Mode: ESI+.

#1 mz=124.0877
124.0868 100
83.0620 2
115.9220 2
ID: Ion formula probably C6H10N3+. A better scan would help confirm this. Observed at 6.4 min.

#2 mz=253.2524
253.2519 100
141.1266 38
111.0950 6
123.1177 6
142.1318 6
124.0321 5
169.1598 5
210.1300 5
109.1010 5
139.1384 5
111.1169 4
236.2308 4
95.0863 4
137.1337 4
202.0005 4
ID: Ion formula probably C17H33O+. Confidence 0.74. Observed at 6.5 min.
Candidates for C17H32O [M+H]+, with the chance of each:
  Siphonarienone, CCCC(C)CC(C)CC(C)C=C(C)C(=O)CC 0.13
  3,3,5-trimethyl-5-octylcyclohexan-1-one, CCCCCCCCC1(C)CC(=O)CC(C)(C)C1 0.07
  not listed 0.80
Assigned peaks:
  95.0863 C7H11+
  109.1010 C8H13+
  111.1169 C8H15+
  123.1177 C9H15+
  137.1337 C10H17+
  141.1266 C9H17O+
  169.1598 C11H21O+
  253.2519 C17H33O+ (precursor)

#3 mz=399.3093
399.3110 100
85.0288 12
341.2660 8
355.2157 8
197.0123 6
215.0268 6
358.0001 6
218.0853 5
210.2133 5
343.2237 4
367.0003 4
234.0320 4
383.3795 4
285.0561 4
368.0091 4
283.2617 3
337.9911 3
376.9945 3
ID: Ion formula probably C21H44NaO5+. This ion alone may not settle the call. Observed at 6.5 min.

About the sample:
Sample origin: Homo sapiens
Mass spectrometer: impact
Study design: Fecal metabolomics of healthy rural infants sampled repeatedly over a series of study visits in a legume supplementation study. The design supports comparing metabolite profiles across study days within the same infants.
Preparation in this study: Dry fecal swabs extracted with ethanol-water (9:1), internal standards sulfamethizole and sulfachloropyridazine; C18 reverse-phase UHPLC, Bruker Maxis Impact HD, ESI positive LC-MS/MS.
Clinical group: healthy
Extract: ethanol-water (9:1)
Method: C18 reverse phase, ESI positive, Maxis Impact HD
Time: day 0
Material: feces
Dataset: Malawi Legume Study
